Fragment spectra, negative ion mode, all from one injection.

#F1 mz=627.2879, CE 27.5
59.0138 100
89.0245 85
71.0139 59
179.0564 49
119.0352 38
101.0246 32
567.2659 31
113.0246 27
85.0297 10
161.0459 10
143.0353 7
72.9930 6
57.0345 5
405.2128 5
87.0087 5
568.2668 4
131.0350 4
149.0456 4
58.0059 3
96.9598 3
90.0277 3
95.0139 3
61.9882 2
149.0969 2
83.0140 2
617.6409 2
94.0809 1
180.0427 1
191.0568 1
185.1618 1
Ion C27H47O16-, likely [M+CH3COO]- of C25H44O14; structure open.
Fragment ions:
57.0345 C3H5O-
59.0138 C2H3O2-
71.0139 C3H3O2-
72.9930 C2HO3-
85.0297 C4H5O2-
87.0087 C3H3O3-
89.0245 C3H5O3-
101.0246 C4H5O3-
113.0246 C5H5O3-
119.0352 C4H7O4-
131.0350 C5H7O4-
143.0353 C6H7O4-
161.0459 C6H9O5-
179.0564 C6H11O6-
405.2128 C19H33O9-
567.2659 C25H43O14- (C2H4O2 lost)

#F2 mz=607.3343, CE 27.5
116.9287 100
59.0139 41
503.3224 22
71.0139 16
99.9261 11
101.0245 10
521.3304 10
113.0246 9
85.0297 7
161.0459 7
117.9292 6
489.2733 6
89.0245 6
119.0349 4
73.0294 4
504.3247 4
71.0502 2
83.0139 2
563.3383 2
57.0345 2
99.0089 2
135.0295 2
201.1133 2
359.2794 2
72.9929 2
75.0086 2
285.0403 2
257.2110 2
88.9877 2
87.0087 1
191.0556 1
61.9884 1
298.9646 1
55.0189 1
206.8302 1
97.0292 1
The ion is C29H51O13-. Some main peaks are unassigned, so the spectrum may be mixed.

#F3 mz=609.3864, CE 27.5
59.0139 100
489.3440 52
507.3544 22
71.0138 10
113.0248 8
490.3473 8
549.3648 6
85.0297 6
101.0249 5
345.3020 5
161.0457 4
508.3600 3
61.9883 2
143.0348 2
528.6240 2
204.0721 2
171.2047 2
Tentative composition C30H57O12-.
Fragment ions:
59.0139 C2H3O2-
71.0138 C3H3O2-
85.0297 C4H5O2-
101.0249 C4H5O3-
113.0248 C5H5O3-
161.0457 C6H9O5-
345.3020 C20H41O4-
489.3440 C26H49O8-
507.3544 C26H51O9-
549.3648 C28H53O10- (C2H4O2 lost)

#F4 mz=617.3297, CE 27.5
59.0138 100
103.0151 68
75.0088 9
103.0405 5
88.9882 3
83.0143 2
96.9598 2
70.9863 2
Ranked ion formulas (unconfirmed): C29H49N2O12-, score 0.83. If C29H49N2O12-: fragments: 103.0405 C4H7O3-, 103.0151 C2H3N2O3-, 75.0088 C2H3O3-, 59.0138 C2H3O2-.

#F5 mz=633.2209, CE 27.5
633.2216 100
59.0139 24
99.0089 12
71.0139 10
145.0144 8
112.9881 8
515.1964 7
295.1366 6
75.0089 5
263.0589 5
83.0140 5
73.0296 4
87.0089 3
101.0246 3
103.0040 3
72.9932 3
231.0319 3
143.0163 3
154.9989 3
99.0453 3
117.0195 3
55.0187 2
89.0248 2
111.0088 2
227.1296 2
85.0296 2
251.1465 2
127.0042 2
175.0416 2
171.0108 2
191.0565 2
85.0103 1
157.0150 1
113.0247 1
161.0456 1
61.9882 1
By mass alone: 157.0150 C6H5O5-, 145.0144 C5H5O5-, 127.0042 C5H3O4-, 117.0195 C4H5O4-, 113.0247 C5H5O3-, 111.0088 C5H3O3-, 103.0040 C3H3O4-, 101.0246 C4H5O3-, 99.0453 C5H7O2-, 99.0089 C4H3O3-, 89.0248 C3H5O3-, 87.0089 C3H3O3-, 85.0296 C4H5O2-, 83.0140 C4H3O2-, 75.0089 C2H3O3-, 73.0296 C3H5O2-, 72.9932 C2HO3-, 71.0139 C3H3O2-, 59.0139 C2H3O2-, 55.0187 C3H3O-. Ranked ion formulas (unconfirmed): C32H33N4O10-, score 0.13.

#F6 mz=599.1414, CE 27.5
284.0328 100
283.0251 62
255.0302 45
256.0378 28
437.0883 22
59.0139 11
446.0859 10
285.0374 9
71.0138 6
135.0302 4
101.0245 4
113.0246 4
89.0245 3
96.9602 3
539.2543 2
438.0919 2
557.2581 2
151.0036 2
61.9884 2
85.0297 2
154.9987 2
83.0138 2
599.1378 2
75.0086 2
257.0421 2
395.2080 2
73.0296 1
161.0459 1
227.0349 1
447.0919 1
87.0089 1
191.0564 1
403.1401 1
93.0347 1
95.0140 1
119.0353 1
Ion C29H27O14-, likely [M-H]- of C29H28O14; structure open.
Fragment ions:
59.0139 C2H3O2-
71.0138 C3H3O2-
135.0302 C4H7O5-
256.0378 C14H8O5-•
284.0328 C15H8O6-•
437.0883 C23H17O9-
446.0859 C21H18O11-•
599.1378 C29H27O14- (precursor)

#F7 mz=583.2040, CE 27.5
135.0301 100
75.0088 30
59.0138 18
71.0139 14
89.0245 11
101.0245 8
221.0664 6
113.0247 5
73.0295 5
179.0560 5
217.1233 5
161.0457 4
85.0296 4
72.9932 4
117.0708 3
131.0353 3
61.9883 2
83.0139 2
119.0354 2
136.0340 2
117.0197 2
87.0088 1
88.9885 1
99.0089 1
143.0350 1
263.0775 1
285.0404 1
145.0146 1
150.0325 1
Ion C27H35O14-, likely [M+HCOO]- of C26H34O12; structure open.
Fragment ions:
59.0138 C2H3O2-
71.0139 C3H3O2-
73.0295 C3H5O2-
75.0088 C2H3O3-
85.0296 C4H5O2-
89.0245 C3H5O3-
101.0245 C4H5O3-
113.0247 C5H5O3-
135.0301 C4H7O5-
161.0457 C6H9O5-
179.0560 C6H11O6-
217.1233 C14H17O2-
221.0664 C8H13O7-

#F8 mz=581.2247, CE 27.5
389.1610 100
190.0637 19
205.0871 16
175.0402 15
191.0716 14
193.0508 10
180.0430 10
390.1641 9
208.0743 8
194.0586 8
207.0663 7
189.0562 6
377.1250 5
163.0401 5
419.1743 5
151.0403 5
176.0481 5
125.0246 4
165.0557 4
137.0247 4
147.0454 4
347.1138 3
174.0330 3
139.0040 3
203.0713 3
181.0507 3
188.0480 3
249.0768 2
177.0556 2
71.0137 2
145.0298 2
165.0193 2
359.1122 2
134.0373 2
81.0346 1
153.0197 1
[M-H]- of C28H38O13; a weak lead is Tortoside B (Manglieside E), COc1cc(C2OCC(Cc3cc(OC)c(OC4OC(CO)C(O)C(O)C4O)c(OC)c3)C2CO)cc(OC)c1O or something close to it.
Fragment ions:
125.0246 C6H5O3-
151.0403 C8H7O3-
163.0401 C9H7O3-
165.0557 C9H9O3-
175.0402 C10H7O3-
180.0430 C9H8O4-•
189.0562 C11H9O3-
190.0637 C11H10O3-•
191.0716 C11H11O3-
193.0508 C10H9O4-
205.0871 C12H13O3-
207.0663 C11H11O4-
377.1250 C19H21O8-
389.1610 C21H25O7-

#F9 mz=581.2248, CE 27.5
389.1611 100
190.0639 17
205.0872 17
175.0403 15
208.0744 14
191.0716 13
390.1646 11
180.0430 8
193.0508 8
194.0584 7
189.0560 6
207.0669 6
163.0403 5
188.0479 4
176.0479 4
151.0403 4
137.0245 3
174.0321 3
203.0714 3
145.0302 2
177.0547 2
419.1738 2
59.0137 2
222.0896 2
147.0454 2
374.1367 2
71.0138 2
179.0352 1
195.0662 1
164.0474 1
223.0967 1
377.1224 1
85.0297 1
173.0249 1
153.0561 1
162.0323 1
[M-H]- of C28H38O13; a weak lead is Tortoside B (Manglieside E), COc1cc(C2OCC(Cc3cc(OC)c(OC4OC(CO)C(O)C(O)C4O)c(OC)c3)C2CO)cc(OC)c1O or something close to it.
Fragment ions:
163.0403 C9H7O3-
175.0403 C10H7O3-
189.0560 C11H9O3-
190.0639 C11H10O3-•
191.0716 C11H11O3-
193.0508 C10H9O4-
205.0872 C12H13O3-
207.0669 C11H11O4-
208.0744 C11H12O4-•
389.1611 C21H25O7-

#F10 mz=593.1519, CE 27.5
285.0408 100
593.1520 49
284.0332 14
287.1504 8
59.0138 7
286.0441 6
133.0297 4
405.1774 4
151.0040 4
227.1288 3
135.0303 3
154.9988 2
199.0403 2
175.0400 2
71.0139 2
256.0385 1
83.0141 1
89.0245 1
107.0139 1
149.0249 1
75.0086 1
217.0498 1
[M-H]- of C27H30O15; a weak lead is Veronicastroside, CC1OC(OC2C(Oc3cc(O)c4c(=O)cc(-c5ccc(O)c(O)c5)oc4c3)OC(CO)C(O)C2O)C(O)C(O)C1O or something close to it.
Fragment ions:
59.0138 C2H3O2-
133.0297 C8H5O2-
284.0332 C15H8O6-•
285.0408 C15H9O6-
593.1520 C27H29O15- (precursor)
Ranked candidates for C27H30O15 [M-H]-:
Veronicastroside, CC1OC(OC2C(Oc3cc(O)c4c(=O)cc(-c5ccc(O)c(O)c5)oc4c3)OC(CO)C(O)C2O)C(O)C(O)C1O 57%
not listed 43%

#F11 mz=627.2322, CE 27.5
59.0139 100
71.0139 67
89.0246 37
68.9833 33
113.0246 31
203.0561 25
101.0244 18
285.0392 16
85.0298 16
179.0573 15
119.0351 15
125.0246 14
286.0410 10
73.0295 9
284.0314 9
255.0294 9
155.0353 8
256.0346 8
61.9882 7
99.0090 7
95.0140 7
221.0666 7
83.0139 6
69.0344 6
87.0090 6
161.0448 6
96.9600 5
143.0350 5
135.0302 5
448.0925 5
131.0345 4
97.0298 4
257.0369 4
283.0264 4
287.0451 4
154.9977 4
Ion C29H39O15-, likely [M+HCOO]- of C28H38O13; structure open.
Fragment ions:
59.0139 C2H3O2-
69.0344 C4H5O-
71.0139 C3H3O2-
73.0295 C3H5O2-
83.0139 C4H3O2-
85.0298 C4H5O2-
87.0090 C3H3O3-
89.0246 C3H5O3-
95.0140 C5H3O2-
97.0298 C5H5O2-
99.0090 C4H3O3-
101.0244 C4H5O3-
113.0246 C5H5O3-
119.0351 C4H7O4-
125.0246 C6H5O3-
131.0345 C5H7O4-
135.0302 C4H7O5-
143.0350 C6H7O4-
155.0353 C7H7O4-
179.0573 C6H11O6-
203.0561 C8H11O6-
221.0666 C8H13O7-
Ranked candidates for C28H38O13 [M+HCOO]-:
COc1cc(C(OC2OC(CO)C(O)C(O)C2O)C(C)Oc2c(OC)cc(C=CCO)cc2OC)cc(OC)c1O (in silico) 10%
not listed 90%

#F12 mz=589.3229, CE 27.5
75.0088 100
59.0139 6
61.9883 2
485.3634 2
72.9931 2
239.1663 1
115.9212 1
By mass alone: 75.0088 C2H3O3-, 59.0139 C2H3O2-.

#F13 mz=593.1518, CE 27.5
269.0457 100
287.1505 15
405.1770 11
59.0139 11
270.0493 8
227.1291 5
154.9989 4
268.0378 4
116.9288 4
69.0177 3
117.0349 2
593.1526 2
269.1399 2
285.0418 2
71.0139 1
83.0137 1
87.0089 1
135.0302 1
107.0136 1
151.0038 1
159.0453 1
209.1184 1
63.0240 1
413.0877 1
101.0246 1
[M-H]- of C27H30O15; a weak lead is Apigenin 7-allosyl-(1->2)-glucoside, O=c1cc(-c2ccc(O)cc2)oc2cc(OC3OC(CO)C(O)C(O)C3OC3OC(CO)C(O)C(O)C3O)cc(O)c12 or something close to it. Class: Flavonoids.
Fragment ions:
59.0139 C2H3O2-
227.1291 C12H19O4-
269.0457 C15H9O5-
593.1526 C27H29O15- (precursor)
Ranked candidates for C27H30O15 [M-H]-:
Apigenin 7-allosyl-(1->2)-glucoside, O=c1cc(-c2ccc(O)cc2)oc2cc(OC3OC(CO)C(O)C(O)C3OC3OC(CO)C(O)C(O)C3O)cc(O)c12 10%
not listed 90%

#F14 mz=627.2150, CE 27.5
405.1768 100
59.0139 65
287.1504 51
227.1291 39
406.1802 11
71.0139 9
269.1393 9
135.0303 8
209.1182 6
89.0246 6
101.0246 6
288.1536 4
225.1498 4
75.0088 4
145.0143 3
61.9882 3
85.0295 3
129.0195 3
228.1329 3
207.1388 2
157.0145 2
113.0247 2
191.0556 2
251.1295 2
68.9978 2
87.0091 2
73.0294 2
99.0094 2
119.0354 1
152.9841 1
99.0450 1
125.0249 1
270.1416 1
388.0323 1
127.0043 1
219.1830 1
By mass alone: 101.0246 C4H5O3-, 89.0246 C3H5O3-, 71.0139 C3H3O2-, 59.0139 C2H3O2-.

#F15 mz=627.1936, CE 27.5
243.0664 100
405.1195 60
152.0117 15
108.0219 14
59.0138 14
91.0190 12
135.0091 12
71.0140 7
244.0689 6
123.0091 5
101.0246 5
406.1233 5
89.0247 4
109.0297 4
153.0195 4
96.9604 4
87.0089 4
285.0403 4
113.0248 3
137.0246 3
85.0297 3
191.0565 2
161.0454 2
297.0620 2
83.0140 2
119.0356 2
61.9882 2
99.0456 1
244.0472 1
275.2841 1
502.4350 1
[M+CH3COO]- of C26H32O14; a weak lead is O=C(OCc1ccccc1)c1cccc(OC2OC(CO)C(O)C(O)C2O)c1OC1OC(CO)C(O)C(O)C1O or something close to it.
Fragment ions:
59.0138 C2H3O2-
71.0140 C3H3O2-
89.0247 C3H5O3-
101.0246 C4H5O3-
108.0219 C6H4O2-•
109.0297 C6H5O2-
152.0117 C7H4O4-•
153.0195 C7H5O4-
243.0664 C14H11O4-
405.1195 C20H21O9-
Ranked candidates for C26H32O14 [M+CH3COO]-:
O=C(OCc1ccccc1)c1cccc(OC2OC(CO)C(O)C(O)C2O)c1OC1OC(CO)C(O)C(O)C1O 29%
O=C(OCc1ccccc1)c1cc(OC2OC(CO)C(O)C(O)C2O)ccc1OC1OC(CO)C(O)C(O)C1O (in silico) 3%
not listed 68%

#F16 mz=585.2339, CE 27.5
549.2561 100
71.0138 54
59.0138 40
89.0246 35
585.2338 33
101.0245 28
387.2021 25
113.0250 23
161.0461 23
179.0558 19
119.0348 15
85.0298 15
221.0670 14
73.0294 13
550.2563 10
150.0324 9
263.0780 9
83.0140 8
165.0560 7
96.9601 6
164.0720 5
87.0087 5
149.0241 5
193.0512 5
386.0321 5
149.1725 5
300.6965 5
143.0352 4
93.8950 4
By mass alone: 161.0461 C6H9O5-, 113.0250 C5H5O3-, 101.0245 C4H5O3-, 89.0246 C3H5O3-, 85.0298 C4H5O2-, 83.0140 C4H3O2-, 73.0294 C3H5O2-, 71.0138 C3H3O2-, 59.0138 C2H3O2-. Often a marker: 161.0461 (hexose fragment), 113.0250 (hexuronic acid or hexose fragment), 89.0246 (lactate); isomers are possible.

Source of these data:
Study organism: Platycodon grandiflorus
Instrument: Q Exactive
Data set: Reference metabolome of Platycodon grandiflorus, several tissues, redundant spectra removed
